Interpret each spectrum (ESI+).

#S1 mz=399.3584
strong (>30%): 296.2959 [C19H38NO+]
medium (5-30%): 297.2985 281.2474 [C18H33O2+]
weak (<5%): 298.3005 282.2496
Annotation: [M+H]+ of C23H46N2O3; probably pendecamaine, CCCCCCCCCCCCCCCC(=O)NCCC[N+](C)(C)CC(=O)[O-] or a near isomer. Class: Carboxylic acids and derivatives. Eluted at 457 s.
Possible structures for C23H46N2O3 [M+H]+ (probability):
- pendecamaine, CCCCCCCCCCCCCCCC(=O)NCCC[N+](C)(C)CC(=O)[O-], p=80%
- not listed, p=20%

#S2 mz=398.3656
strong (>30%): 309.2812 [C20H37O2+ (C4H11NO lost)]
medium (5-30%): 398.3633 [C24H48NO3+ (precursor)] 310.2830
weak (<5%): 311.2858
Annotation: [M]+ of C24H48NO3; a weak lead is CCCCCCCCC=CCCCCCCCC(=O)OCC[N+](C)(C)CCO or something close to it. Class: Fatty Acyls. Eluted at 503 s.
Possible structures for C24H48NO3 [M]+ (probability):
- CCCCCCCCC=CCCCCCCCC(=O)OCC[N+](C)(C)CCO, p=58%
- not listed, p=42%

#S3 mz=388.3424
strong (>30%): 269.2472 [C17H33O2+]
medium (5-30%): 388.3411 [C22H46NO4+ (precursor)] 270.2514
weak (<5%): 309.1690 291.1654 271.2463
Annotation: Ion C22H46NO4+, likely [M]+ of C22H46NO4; structure open. Eluted at 455 s.
Possible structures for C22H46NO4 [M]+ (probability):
- CCCCCCCCCCCCCCC(=O)OCC[N+](C)(CCO)CCO (in silico), p=14%
- CCCCCCCCCCCCCC(=O)OCCC[N+](C)(CCO)CCO (in silico), p=3%
- not listed, p=83%

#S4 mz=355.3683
strong (>30%): 296.2956 [C19H38NO+ (C3H9N lost)] 269.2477
medium (5-30%): 297.2971
Annotation: [M]+ of C22H47N2O; a weak lead is 3-(hexadecanoylamino)propyl-trimethylazanium, CCCCCCCCCCCCCCCC(=O)NCCC[N+](C)(C)C or something close to it. Class: Fatty Acyls. Eluted at 465 s.
Possible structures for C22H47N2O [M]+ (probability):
- 3-(hexadecanoylamino)propyl-trimethylazanium, CCCCCCCCCCCCCCCC(=O)NCCC[N+](C)(C)C, p=51%
- not listed, p=49%

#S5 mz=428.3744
strong (>30%): 309.2795 [C20H37O2+]
medium (5-30%): 428.3732 [C25H50NO4+ (precursor)] 310.2825
Annotation: [M]+ of C25H50NO4; a weak lead is CCCCCCCCC=CCCCCCCCC(=O)OCC[N+](C)(CCO)CCO or something close to it. Eluted at 494 s.
Possible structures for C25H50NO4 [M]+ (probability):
- CCCCCCCCC=CCCCCCCCC(=O)OCC[N+](C)(CCO)CCO, p=59%
- not listed, p=41%

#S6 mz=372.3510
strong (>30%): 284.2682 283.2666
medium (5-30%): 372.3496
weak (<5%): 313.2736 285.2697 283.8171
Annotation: Ion formula C22H46NO3+; adduct and structure open. Some main peaks are unassigned, so the spectrum may be mixed. Eluted at 488 s.

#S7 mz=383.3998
strong (>30%): 324.3262 [C21H42NO+ (C3H9N lost)] 297.2792
medium (5-30%): 325.3292
weak (<5%): 383.3997 [C24H51N2O+ (precursor)]
Annotation: [M]+ of C24H51N2O; a weak lead is trimethyl-[3-(octadecanoylamino)propyl]azanium, CCCCCCCCCCCCCCCCCC(=O)NCCC[N+](C)(C)C or something close to it. Class: Fatty Acyls. Eluted at 510 s.
Possible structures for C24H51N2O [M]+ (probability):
- trimethyl-[3-(octadecanoylamino)propyl]azanium, CCCCCCCCCCCCCCCCCC(=O)NCCC[N+](C)(C)C, p=42%
- trimethyl-[2-[methyl(octadecanoyl)amino]ethyl]azanium, CCCCCCCCCCCCCCCCCC(=O)N(C)CC[N+](C)(C)C, p=4%
- not listed, p=54%

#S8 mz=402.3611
strong (>30%): 284.2676 283.2659 [C18H35O2+]
medium (5-30%): 402.3581 [C23H48NO4+ (precursor)]
weak (<5%): 285.2694 283.8164
Annotation: Best ion formula, uncertain: C23H48NO4+. Eluted at 480 s.
Possible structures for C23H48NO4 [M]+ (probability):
- 2-hexadecanoyloxyethyl-bis(2-hydroxyethyl)-methylazanium, CCCCCCCCCCCCCCCC(=O)OCC[N+](C)(CCO)CCO, p=47%
- not listed, p=53%

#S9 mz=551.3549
strong (>30%): 551.3533 [C29H52NaO8+ (precursor)]
medium (5-30%): 287.1427
weak (<5%): 465.2347 199.0959 188.1047 171.0654 [C8H11O4+] 111.0423
Annotation: Ion C29H52NaO8+, likely [M+Na]+ of C29H52O8; structure open. This scan alone may not settle the call. Eluted at 498 s.
Possible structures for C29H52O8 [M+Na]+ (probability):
- CCCCCCC(C)(C)c1ccc(OCCOCCOCCOCCOCCOCCOCCO)cc1, p=33%
- not listed, p=67%

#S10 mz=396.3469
strong (>30%): 307.2631 [C20H35O2+ (C4H11NO lost)]
medium (5-30%): 396.3445 [C24H46NO3+ (precursor)] 309.2633 308.2667 109.1020 [C8H13+] 95.0844 [C7H11+]
weak (<5%): 296.2942 [C19H38NO+] 149.1320 [C11H17+] 137.1316 [C10H17+] 135.1154 [C10H15+] 133.1002 [C10H13+] 123.1186 [C9H15+]
Annotation: Best ion formula, uncertain: C24H46NO3+. Eluted at 476 s.
Possible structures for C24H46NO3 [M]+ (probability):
- CCCCCC=CCC=CCCCCCCCC(=O)OCC[N+](C)(C)CCO (in silico), p=16%
- not listed, p=84%

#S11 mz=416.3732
strong (>30%): 297.2787 [C19H37O2+]
medium (5-30%): 416.3705 [C24H50NO4+ (precursor)] 298.2823 293.1355 165.0936 121.0655 [C8H9O+]
weak (<5%): 333.1714
Annotation: Best ion formula, uncertain: C24H50NO4+. Eluted at 502 s.
Possible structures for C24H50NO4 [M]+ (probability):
- CCCCCCCCCCCCCCCCC(=O)OCC[N+](C)(CCO)CCO (in silico), p=11%
- not listed, p=89%

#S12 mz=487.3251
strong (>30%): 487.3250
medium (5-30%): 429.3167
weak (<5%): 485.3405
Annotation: Best ion formula, uncertain: C24H48NaO8+. Eluted at 519 s.

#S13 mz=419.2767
strong (>30%): 419.2766 [C23H40NaO5+ (precursor)]
medium (5-30%): 298.2816 297.2776 [C19H37O2+]
weak (<5%): 417.3748 333.1701 [C17H26NaO5+ (C6H14 lost)] 299.2817 293.1355 [C14H22NaO5+]
Annotation: Best ion formula, uncertain: C23H40NaO5+. This ion alone may not settle the call. Eluted at 503 s.

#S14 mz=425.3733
strong (>30%): 323.3155 322.3098 [C21H40NO+]
medium (5-30%): 332.1006 324.3179 308.2631 307.2623 [C20H35O2+] 95.0857 [C7H11+]
Annotation: [M+H]+ of C25H48N2O3; a weak lead is CCCCCCCCC=CCCCCCCCC(=O)NCCC[N+](C)(C)CC(=O)[O-] or something close to it. Eluted at 473 s.
Possible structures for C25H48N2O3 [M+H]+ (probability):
- CCCCCCCCC=CCCCCCCCC(=O)NCCC[N+](C)(C)CC(=O)[O-], p=67%
- not listed, p=33%

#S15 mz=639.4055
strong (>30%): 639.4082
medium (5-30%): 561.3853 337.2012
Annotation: [M+Na]+ of C33H60O10; probably Nonoxynol-9, CCCCCCCCCc1ccc(OCCOCCOCCOCCOCCOCCOCCOCCOCCO)cc1 or a near isomer. This scan alone may not settle the call. Eluted at 494 s.
Possible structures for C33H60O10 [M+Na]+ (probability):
- Nonoxynol-9, CCCCCCCCCc1ccc(OCCOCCOCCOCCOCCOCCOCCOCCOCCO)cc1, p=35%
- CCCCCCCCCc1ccccc1OCCOCCOCCOCCOCCOCCOCCOCCOCCO, p=5%
- not listed, p=60%

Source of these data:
Organism listed for the study: Homo sapiens
Acquired on: maXis
Preparation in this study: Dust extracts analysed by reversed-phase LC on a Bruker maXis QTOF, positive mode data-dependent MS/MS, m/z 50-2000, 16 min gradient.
Material: child mattress dust
Health: no asthma
Study: Mattress Dust
Repository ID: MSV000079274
